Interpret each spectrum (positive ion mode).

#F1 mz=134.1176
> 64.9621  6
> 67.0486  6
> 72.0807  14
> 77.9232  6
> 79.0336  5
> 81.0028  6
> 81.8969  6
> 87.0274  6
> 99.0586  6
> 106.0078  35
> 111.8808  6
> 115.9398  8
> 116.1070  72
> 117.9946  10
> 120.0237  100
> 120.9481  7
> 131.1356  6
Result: Not annotated. Observed at 30.7 min.

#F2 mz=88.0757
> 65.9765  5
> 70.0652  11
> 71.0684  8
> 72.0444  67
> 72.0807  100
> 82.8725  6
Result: No confident match or formula. Observed at 30.5 min.

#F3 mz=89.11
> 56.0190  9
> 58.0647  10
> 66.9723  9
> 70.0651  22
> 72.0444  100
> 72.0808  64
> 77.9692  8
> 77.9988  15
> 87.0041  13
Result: Not annotated. Observed at 31.1 min.

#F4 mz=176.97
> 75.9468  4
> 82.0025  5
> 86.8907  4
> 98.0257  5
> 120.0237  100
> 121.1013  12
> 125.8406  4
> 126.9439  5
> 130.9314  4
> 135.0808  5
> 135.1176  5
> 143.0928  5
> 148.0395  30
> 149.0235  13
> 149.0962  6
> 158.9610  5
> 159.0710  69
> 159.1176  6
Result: Unassigned. Observed at 31.3 min.

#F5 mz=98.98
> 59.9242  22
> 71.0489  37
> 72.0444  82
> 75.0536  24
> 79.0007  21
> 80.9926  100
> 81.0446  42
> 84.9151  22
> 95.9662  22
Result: Unassigned. Observed at 32.7 min.

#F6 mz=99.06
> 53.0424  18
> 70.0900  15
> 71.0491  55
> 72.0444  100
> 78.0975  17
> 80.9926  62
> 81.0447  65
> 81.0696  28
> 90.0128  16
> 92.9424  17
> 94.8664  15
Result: Unassigned. Observed at 29.8 min.

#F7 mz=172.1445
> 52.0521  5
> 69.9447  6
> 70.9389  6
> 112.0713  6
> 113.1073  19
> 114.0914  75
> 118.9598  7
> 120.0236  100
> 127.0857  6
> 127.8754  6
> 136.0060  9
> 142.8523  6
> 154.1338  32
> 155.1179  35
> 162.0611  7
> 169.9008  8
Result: No annotation. Observed at 30.7 min.

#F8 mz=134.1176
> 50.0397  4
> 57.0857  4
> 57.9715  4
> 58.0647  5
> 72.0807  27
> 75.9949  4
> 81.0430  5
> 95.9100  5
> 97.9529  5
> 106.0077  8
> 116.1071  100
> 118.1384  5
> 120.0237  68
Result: Unassigned. Observed at 31.9 min.

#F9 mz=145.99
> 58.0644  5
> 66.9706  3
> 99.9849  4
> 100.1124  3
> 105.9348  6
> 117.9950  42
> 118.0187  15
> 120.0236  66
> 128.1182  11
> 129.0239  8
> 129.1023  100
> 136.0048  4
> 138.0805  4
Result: No confident match or formula. Observed at 29.7 min.

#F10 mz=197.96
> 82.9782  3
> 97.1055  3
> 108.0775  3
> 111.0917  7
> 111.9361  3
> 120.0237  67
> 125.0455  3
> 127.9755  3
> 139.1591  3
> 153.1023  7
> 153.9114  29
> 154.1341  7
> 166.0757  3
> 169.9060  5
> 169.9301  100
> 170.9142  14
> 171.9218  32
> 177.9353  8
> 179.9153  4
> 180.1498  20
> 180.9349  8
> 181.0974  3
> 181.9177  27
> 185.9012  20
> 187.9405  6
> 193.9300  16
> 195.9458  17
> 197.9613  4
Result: Reads as inorganic or metal-containing ion. Observed at 32.1 min.

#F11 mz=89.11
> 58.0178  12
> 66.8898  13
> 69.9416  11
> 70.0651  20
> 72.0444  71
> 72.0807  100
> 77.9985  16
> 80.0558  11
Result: Unknown. Observed at 32.1 min.

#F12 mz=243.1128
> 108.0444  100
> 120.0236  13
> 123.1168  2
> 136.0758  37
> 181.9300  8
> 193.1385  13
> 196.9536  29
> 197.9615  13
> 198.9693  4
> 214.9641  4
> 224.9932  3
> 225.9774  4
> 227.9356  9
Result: No confident match or formula. Observed at 30.6 min.

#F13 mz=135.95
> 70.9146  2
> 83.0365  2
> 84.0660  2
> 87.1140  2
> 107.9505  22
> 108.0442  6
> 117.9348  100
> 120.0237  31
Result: Reads as inorganic or metal-containing ion. Observed at 29.6 min.

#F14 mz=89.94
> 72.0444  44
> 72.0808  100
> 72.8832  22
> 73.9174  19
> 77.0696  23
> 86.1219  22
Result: Unknown. Observed at 30.2 min.

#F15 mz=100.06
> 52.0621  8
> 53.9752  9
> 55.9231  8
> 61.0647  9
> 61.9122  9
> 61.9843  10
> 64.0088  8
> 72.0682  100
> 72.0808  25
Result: Unassigned. Observed at 33.3 min.

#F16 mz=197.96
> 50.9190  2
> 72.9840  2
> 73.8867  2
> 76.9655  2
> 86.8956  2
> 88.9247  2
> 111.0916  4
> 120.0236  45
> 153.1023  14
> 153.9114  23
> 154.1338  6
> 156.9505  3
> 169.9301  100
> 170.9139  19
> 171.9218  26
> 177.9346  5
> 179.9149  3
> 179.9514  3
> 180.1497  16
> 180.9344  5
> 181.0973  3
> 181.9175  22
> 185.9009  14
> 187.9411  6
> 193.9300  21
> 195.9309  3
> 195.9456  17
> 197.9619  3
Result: Reads as inorganic or metal-containing ion. Observed at 29.9 min.

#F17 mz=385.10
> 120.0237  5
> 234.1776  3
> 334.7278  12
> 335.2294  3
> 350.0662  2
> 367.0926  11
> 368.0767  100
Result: Unknown. Observed at 31.2 min.

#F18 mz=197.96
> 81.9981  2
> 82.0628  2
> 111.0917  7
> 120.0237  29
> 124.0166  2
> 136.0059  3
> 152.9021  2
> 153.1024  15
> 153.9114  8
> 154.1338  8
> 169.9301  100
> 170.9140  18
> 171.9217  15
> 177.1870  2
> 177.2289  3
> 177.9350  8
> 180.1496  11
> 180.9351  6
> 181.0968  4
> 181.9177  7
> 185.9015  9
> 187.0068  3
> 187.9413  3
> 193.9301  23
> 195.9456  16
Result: Reads as inorganic or metal-containing ion. Observed at 31.0 min.

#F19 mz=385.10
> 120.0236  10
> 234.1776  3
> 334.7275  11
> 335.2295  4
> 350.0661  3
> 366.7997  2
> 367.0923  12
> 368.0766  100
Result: Unassigned. Observed at 30.2 min.

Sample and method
Source given for the study: environmental samples
MS platform: LTQ Orbitrap Velos Pro
Treatment: DBNPA biocide
Time: day 28
Health: hydraulic fracturing impacted
Material: stream water
Microcosm type: biotic
Setting: Laurel stream
Dataset: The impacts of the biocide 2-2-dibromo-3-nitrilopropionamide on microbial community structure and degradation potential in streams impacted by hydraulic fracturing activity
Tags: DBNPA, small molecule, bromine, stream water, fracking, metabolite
